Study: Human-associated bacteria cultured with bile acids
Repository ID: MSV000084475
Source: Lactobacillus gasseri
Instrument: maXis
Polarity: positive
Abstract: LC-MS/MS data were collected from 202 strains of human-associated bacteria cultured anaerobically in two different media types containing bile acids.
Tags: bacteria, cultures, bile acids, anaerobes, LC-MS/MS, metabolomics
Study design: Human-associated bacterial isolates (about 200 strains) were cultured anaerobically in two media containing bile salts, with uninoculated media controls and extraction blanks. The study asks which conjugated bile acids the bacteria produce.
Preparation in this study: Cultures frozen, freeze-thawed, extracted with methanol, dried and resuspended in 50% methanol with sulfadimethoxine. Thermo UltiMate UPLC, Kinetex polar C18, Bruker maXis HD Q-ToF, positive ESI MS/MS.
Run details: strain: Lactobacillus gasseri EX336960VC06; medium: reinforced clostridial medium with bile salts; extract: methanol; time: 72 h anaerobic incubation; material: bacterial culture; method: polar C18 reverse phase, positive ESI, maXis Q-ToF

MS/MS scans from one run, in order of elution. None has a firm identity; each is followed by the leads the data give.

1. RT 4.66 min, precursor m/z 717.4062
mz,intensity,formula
127.039,6,C6H7O3+
149.132,10,C11H17+
168.108,6,
172.082,7,
183.108,6,
215.176,7,
281.134,6,C22H17+
295.248,6,
321.258,8,C24H33+
339.274,23,
346.032,6,
357.278,100,C24H37O2+
358.285,34,C24H38O2+•
359.288,11,
Call: Likely formula C36H60O14 ([M+H]+, ion C36H61O14+).

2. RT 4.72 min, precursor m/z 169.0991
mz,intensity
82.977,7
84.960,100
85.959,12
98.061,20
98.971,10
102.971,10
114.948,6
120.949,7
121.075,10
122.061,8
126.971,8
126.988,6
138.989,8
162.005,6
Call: By mass alone: 98.061 C5H8NO+.

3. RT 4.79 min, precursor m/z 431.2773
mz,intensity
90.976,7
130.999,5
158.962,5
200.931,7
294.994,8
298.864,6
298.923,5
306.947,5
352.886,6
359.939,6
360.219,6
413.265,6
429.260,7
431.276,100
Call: Ion formula C24H40NaO5+; adduct and structure open. A better scan would help confirm this.

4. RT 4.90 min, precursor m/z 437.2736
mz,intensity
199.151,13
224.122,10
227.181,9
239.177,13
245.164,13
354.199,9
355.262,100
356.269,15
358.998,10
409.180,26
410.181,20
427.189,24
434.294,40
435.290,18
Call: Tentative composition C25H41O4S+. A better scan would help confirm this. Much of the strong signal is not assigned to this ion.

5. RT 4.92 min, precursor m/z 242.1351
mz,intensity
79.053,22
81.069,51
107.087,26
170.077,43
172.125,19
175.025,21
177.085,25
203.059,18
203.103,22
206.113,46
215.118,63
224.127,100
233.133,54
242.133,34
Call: Mass differences fit 2 H2O to 206.113.

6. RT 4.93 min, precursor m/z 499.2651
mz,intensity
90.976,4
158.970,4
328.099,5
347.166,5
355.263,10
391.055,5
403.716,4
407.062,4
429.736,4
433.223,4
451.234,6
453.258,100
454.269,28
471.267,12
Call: Tentative composition C27H40NaO7+. A better scan would help confirm this.

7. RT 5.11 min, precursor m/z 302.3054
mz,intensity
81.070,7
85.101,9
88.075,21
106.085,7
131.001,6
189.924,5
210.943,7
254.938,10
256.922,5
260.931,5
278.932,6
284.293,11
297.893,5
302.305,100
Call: Ion formula C18H40NO2+; adduct and structure open.

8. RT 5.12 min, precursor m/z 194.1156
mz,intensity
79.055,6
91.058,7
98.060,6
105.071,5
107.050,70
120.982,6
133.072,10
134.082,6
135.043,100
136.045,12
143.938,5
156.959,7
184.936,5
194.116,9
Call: By mass alone: 134.082 C5H12NO3+.

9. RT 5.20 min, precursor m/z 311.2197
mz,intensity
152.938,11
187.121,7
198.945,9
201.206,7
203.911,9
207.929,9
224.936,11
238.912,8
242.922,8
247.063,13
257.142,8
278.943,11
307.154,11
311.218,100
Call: Tentative composition C16H32NaO4+. Another ion of the same compound would help confirm this.

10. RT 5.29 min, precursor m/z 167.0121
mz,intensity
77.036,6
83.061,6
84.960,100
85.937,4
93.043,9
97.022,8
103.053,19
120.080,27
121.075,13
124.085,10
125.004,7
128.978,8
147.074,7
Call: Reads as inorganic or metal-containing ion. A better scan would help confirm this.

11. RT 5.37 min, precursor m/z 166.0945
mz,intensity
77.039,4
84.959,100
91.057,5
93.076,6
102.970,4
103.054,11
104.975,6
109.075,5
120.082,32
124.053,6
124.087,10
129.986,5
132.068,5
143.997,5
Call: Unknown.

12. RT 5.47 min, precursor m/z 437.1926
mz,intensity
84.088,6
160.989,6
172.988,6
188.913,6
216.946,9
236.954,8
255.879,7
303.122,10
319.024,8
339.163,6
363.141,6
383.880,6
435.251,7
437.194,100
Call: Tentative composition C24H30NaO6+. A better scan would help confirm this.

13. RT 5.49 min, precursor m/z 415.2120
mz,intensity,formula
84.961,9,
104.061,9,
105.067,8,
107.086,11,C8H11+
119.085,100,C9H11+
120.087,34,
135.004,6,
135.083,20,
135.102,7,C6H15O3+
173.049,6,
289.971,7,
329.049,10,
371.887,6,
413.263,17,
Call: Likely formula C24H30O6 ([M+H]+, ion C24H31O6+).
Ranked candidates: Dimethyldibenzylidene sorbitol, Cc1ccc(C2OC3COC(c4ccc(C)c(C)c4)OC3C(C(O)CO)O2)cc1C as [M+H]+ (0.21) | Schizandrin, COc1cc2c(c(OC)c1OC)-c1c(cc(OC)c(OC)c1OC)CC(C)(O)C(C)C2 as [M+H-H2O]+ (0.05) | CCc1ccc(C2OC3COC(c4ccc(CC)cc4)OC3C(C(O)CO)O2)cc1 as [M+H]+ (0.05) | none of these (0.69)

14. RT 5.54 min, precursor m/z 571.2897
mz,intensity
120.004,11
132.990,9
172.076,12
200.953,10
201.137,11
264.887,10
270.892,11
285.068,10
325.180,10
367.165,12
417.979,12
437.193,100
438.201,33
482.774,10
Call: Tentative composition C32H43O9+. A better scan would help confirm this.

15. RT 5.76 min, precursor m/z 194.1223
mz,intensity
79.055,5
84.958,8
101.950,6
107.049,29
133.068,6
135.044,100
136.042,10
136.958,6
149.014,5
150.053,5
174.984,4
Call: No annotation.

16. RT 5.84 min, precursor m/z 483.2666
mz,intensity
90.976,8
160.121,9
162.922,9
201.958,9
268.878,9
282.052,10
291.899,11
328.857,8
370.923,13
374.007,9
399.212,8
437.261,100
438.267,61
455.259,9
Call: Ranked ion formulas (unconfirmed): C31H35N2O3+ (score 0.18, explains 42%). Mass differences fit CH2O2 to 437.261.

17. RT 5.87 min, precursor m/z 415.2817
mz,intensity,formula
81.070,5,C6H9+
119.086,3,C9H11+
121.101,3,C9H13+
133.101,5,C10H13+
147.117,6,C11H15+
215.186,3,
216.179,4,
247.170,4,C16H23O2+ (loss of C8H17NaO2)
261.178,4,
276.205,3,
357.277,11,
358.286,5,
413.235,6,
415.282,100,precursor
Call: Likely formula C24H40O4 ([M+Na]+, ion C24H40NaO4+).
Ranked candidates for C24H40O4 [M+Na]+: Deoxycholic acid, CC(CCC(=O)O)C1CCC2C3CCC4CC(O)CCC4(C)C3CC(O)C12C (0.30) | 3-keto Petromyzonol, CC(CCCO)C1CCC2C3C(O)CC4CC(=O)CCC4(C)C3CC(O)C12C (0.11) | CC(CCC(=O)O)C1CCC2C3CCC4CC(O)CCC4(C)C3C(O)CC12C (0.06) | 11beta,12beta-Dihydroxy-5beta-cholan-24-oic Acid, CC(CCC(=O)O)C1CCC2C3CCC4CCCCC4(C)C3C(O)C(O)C12C (0.06) | CC1=C2C(O)C(O)C3(C)C(C)CC4OCC4(C)C3C(C)C(O)(CC1C)C2(C)C (0.05) | none of these (0.42)

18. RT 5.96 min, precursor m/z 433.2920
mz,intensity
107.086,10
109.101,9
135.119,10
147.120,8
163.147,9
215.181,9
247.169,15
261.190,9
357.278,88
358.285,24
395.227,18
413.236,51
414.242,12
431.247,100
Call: Ion formula C24H42NaO5+; adduct and structure open. Another ion of the same compound would help confirm this. Much of the strong signal is not assigned to this ion.

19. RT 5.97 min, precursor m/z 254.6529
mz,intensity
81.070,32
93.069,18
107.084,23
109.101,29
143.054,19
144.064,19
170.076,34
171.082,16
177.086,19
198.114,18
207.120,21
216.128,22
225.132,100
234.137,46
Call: No confident match or formula.

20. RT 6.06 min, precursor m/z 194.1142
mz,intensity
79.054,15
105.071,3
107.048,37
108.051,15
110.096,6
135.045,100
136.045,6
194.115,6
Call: By mass alone: 110.096 C7H12N+.

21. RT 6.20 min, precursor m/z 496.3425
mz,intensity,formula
82.944,9,
86.096,16,C5H12N+
120.989,10,
134.021,9,
137.006,8,
159.086,8,
168.934,10,
184.075,100,C12H10NO+
202.120,8,
226.950,8,
258.086,12,
287.206,10,
358.941,9,
496.336,18,precursor
Call: Ion formula C24H51NO7P+; adduct and structure open. A better scan would help confirm this.

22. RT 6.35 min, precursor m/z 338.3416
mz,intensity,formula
81.069,50,
83.086,100,C6H11+
86.059,39,C4H8NO+
93.070,55,C7H9+
97.066,41,
97.100,69,
100.075,72,C5H10NO+
107.085,68,C8H11+
114.093,42,
121.102,88,C9H13+
128.107,65,C7H14NO+
135.116,64,
142.123,34,C8H16NO+ (loss of C14H28)
338.343,37,precursor
Call: Likely formula C22H43NO ([M+H]+, ion C22H44NO+).

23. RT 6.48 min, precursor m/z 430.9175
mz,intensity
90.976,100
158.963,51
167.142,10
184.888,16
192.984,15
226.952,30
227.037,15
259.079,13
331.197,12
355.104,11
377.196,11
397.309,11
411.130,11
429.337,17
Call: Reads as inorganic or metal-containing ion.

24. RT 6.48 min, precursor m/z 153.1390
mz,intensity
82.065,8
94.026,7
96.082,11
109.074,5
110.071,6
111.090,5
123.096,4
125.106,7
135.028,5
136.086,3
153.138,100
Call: Ion formula C9H17N2+; adduct and structure open.

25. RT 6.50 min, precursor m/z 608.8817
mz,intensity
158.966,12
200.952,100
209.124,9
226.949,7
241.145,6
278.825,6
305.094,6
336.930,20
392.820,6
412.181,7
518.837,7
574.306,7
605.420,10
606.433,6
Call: Reads as inorganic or metal-containing ion.

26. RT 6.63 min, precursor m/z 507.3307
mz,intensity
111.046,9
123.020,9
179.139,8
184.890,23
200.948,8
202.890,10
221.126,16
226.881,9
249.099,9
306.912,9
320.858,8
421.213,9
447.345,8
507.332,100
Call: Tentative composition C29H47O7+. A better scan would help confirm this.

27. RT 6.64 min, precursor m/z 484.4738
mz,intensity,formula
90.976,10,
95.085,13,C7H11+
102.088,6,
226.119,9,
228.231,55,C14H30NO+
228.273,7,
229.245,12,
246.250,9,
255.233,16,C16H31O2+
257.279,12,
283.264,100,C18H35O2+
311.301,11,
437.248,12,
484.473,39,precursor
Call: Tentative composition C30H62NO3+.

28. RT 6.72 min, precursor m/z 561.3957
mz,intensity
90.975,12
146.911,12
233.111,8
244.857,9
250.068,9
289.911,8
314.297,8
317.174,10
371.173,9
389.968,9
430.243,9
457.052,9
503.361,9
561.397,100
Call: Tentative composition C28H58NaO9+. A better scan would help confirm this.

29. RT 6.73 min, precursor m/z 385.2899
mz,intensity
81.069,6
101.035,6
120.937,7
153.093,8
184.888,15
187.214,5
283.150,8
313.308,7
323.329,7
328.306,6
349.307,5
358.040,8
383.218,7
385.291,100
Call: By mass alone: 101.035 C3H5N2O2+, 81.069 C6H9+.
